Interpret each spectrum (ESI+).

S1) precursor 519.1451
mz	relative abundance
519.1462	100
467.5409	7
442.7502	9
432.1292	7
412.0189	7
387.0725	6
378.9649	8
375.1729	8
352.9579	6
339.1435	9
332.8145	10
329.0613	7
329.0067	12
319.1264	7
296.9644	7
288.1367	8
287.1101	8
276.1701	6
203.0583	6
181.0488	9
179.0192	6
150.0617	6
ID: Best ion formula, uncertain: C23H28NaO12+. A better scan would help confirm this. RT = 2.7 min

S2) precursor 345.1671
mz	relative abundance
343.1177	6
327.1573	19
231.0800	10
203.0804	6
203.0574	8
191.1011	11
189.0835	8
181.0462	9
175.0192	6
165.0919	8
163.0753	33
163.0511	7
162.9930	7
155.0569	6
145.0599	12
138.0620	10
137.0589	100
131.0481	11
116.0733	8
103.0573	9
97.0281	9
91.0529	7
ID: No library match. Ranked ion formulas (unconfirmed): C16H21N6O3+, score 0.21. Fragments with one fitting formula: 145.0599 C5H9N2O3+, 97.0281 C5H5O2+. RT = 2.8 min

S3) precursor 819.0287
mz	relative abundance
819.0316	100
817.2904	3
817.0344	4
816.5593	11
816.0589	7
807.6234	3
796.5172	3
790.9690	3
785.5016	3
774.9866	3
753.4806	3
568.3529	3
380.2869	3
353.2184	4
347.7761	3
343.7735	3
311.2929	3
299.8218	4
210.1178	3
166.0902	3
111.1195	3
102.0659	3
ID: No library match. No formula scored well. Fragments with one fitting formula: 102.0659 C3H8N3O+. RT = 7.8 min

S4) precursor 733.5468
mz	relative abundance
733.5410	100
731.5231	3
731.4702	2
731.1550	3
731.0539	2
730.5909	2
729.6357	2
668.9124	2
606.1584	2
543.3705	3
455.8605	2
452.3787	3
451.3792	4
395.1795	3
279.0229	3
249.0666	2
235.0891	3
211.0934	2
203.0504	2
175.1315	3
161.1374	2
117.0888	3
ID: Best ion formula, uncertain: C38H78NaO11+. This ion alone may not settle the call. RT = 8.2 min
